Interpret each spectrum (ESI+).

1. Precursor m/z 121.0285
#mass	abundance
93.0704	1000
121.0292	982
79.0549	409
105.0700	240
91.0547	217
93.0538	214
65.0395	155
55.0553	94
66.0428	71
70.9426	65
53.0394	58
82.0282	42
The ion is C7H5O2+. Retention 738 s.

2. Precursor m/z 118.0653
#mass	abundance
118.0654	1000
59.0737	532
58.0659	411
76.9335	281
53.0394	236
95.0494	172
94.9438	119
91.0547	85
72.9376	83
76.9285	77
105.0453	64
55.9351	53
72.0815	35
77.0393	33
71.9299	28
The ion is C8H8N+. Retention 742 s.

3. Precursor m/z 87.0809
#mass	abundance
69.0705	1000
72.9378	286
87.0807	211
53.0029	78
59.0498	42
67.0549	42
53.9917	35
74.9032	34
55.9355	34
Precursor loses H2O to 69.0705. Small ions: 69.0705 C5H9+. Retention 752 s.

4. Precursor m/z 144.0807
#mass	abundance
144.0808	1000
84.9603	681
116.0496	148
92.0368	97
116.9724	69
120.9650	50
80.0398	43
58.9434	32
Best ion formula, uncertain: C10H10N+. Retention 733 s.

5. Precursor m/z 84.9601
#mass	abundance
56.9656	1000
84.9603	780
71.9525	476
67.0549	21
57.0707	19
Likely inorganic or metal-containing ion. Retention 739 s.

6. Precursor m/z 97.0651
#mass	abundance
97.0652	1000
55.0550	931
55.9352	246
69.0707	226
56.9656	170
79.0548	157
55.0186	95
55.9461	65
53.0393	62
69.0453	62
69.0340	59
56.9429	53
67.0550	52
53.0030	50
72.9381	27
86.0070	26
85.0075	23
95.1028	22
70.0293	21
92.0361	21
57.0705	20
Best ion formula, uncertain: C6H9O+. Retention 742 s.
Peak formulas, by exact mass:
- 97.0652: precursor
- 79.0548: C6H7+ loss of H2O
- 69.0707: C5H9+ loss of CO
- 69.0340: C4H5O+ loss of C2H4
- 67.0550: C5H7+ loss of CH2O
- 55.0550: C4H7+ loss of C2H2O
- 55.0186: C3H3O+ loss of C3H6
- 53.0393: C4H5+ loss of C2H4O
- 53.0030: C3HO+ loss of C3H8

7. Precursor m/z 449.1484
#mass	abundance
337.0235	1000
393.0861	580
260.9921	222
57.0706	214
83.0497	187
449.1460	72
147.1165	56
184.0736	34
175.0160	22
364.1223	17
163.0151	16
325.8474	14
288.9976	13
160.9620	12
Best ion formula, uncertain: C19H31O8P2+. Retention 753 s.

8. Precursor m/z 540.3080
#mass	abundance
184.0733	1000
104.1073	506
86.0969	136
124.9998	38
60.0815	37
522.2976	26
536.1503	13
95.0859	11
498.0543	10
Best ion formula, uncertain: C26H48NNaO7P+. Retention 733 s.
Peak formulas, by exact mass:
- 104.1073: C5H14NO+
- 86.0969: C5H12N+

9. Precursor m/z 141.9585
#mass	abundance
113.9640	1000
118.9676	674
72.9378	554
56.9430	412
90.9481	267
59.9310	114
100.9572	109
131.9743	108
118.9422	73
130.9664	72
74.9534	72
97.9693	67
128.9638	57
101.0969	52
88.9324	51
Likely inorganic or metal-containing ion. Retention 750 s.

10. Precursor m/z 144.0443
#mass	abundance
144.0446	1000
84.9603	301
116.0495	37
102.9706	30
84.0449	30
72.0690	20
The ion is C9H6NO+. Another ion of the same compound would help confirm this. Retention 734 s.

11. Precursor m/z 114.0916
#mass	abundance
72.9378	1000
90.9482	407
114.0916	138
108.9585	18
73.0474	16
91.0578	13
Best ion formula, uncertain: C6H12NO+. This spectrum alone may not be enough to confirm it. Much of the strong signal is not assigned to this ion. Retention 745 s.

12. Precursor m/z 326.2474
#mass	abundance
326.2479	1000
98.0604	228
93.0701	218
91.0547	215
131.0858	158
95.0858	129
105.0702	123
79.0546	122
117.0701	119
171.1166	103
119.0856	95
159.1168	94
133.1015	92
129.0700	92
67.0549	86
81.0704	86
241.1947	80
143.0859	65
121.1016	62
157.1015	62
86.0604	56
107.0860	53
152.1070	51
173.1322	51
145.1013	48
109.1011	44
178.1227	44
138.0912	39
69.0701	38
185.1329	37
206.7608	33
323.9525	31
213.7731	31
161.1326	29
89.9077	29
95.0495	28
Best ion formula, uncertain: C22H32NO+. Retention 751 s.
Peak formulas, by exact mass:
- 326.2479: precursor
- 185.1329: C14H17+ loss of C8H15NO
- 178.1227: C11H16NO+ loss of C11H16
- 173.1322: C13H17+ loss of C9H15NO
- 171.1166: C13H15+ loss of C9H17NO
- 161.1326: C12H17+ loss of C10H15NO
- 159.1168: C12H15+ loss of C10H17NO
- 157.1015: C12H13+ loss of C10H19NO
- 152.1070: C9H14NO+ loss of C13H18
- 145.1013: C11H13+ loss of C11H19NO
- 143.0859: C11H11+ loss of C11H21NO
- 138.0912: C8H12NO+ loss of C14H20
- 133.1015: C10H13+ loss of C12H19NO
- 131.0858: C10H11+ loss of C12H21NO
- 129.0700: C10H9+ loss of C12H23NO
- 121.1016: C9H13+
- 119.0856: C9H11+
- 117.0701: C9H9+
- 109.1011: C8H13+
- 107.0860: C8H11+
- 105.0702: C8H9+
- 98.0604: C5H8NO+
- 95.0858: C7H11+
- 95.0495: C6H7O+
- 93.0701: C7H9+
- 91.0547: C7H7+
- 86.0604: C4H8NO+
- 81.0704: C6H9+
- 79.0546: C6H7+
- 69.0701: C5H9+
- 67.0549: C5H7+

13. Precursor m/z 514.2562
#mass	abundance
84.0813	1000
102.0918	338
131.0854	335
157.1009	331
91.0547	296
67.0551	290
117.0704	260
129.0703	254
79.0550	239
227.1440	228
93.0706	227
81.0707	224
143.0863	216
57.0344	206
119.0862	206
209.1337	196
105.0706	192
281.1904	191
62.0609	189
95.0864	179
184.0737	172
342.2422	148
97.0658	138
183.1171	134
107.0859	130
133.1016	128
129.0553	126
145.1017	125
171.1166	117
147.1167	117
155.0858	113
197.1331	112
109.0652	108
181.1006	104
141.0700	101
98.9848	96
Small ions: 155.0858 C12H11+, 145.1017 C11H13+, 143.0863 C11H11+, 141.0700 C11H9+, 133.1016 C10H13+, 131.0854 C10H11+, 129.0703 C10H9+, 129.0553 C6H9O3+, 119.0862 C9H11+, 117.0704 C9H9+, 109.0652 C7H9O+, 107.0859 C8H11+, 105.0706 C8H9+, 102.0918 C5H12NO+, 95.0864 C7H11+, 93.0706 C7H9+, 91.0547 C7H7+, 84.0813 C5H10N+, 79.0550 C6H7+. Ranked ion formulas (unconfirmed): C25H41NO8P+ (score 0.38, explains 76%). Retention 753 s.

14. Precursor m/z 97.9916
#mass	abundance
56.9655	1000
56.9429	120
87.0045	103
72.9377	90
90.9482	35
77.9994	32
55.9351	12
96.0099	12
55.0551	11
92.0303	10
Likely inorganic or metal-containing ion. Retention 748 s.

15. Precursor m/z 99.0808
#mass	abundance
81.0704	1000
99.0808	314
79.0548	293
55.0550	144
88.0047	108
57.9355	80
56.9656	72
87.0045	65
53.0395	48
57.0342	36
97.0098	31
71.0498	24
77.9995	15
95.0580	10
Ion C6H11O+, likely [M+H]+ of C6H10O; structure open. Retention 746 s.
Peak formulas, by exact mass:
- 99.0808: precursor
- 81.0704: C6H9+ loss of H2O
- 55.0550: C4H7+ loss of C2H4O
- 53.0395: C4H5+ loss of C2H6O
Structure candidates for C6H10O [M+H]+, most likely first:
- Cyclohexanone, O=C1CCCCC1: 10%
- something else: 90%

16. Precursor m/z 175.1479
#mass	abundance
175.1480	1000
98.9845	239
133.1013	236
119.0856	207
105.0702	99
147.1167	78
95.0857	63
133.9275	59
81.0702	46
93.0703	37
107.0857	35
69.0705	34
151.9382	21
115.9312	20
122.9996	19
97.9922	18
The ion is C13H19+. Retention 753 s.
Peak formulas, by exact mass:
- 175.1480: precursor
- 147.1167: C11H15+ loss of C2H4
- 133.1013: C10H13+ loss of C3H6
- 119.0856: C9H11+ loss of C4H8
- 107.0857: C8H11+ loss of C5H8
- 105.0702: C8H9+ loss of C5H10
- 95.0857: C7H11+ loss of C6H8
- 93.0703: C7H9+ loss of C6H10
- 81.0702: C6H9+ loss of C7H10
- 69.0705: C5H9+ loss of C8H10
Structure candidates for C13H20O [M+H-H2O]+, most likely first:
- Ionone, CC(=O)C=CC1C(C)=CCCC1(C)C: 10%
- 2,4,7-Tridecatrienal, CCCCCC=CCC=CC=CC=O: 6%
- CCC=CC=CC=CC=CC(O)CC (in silico): 4%
- 6-prop-1-en-2-yl-2,3,4,4a,5,6,7,8-octahydronaphthalen-2-ol, C=C(C)C1CCC2=CC(O)CCC2C1: 4%
- C=CC=CCC(O)C=CC=CCCC (in silico): 3%
- something else: 73%

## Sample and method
Source: Caenorhabditis elegans
Instrument: Q Exactive HF
Study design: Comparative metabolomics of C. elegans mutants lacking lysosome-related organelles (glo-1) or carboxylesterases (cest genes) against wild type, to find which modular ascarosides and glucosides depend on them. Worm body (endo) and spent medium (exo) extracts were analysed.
Sample metadata: method: MS2 acquisition: top5; genotype: wild type (N2); material: worm body (endo-metabolome)
Data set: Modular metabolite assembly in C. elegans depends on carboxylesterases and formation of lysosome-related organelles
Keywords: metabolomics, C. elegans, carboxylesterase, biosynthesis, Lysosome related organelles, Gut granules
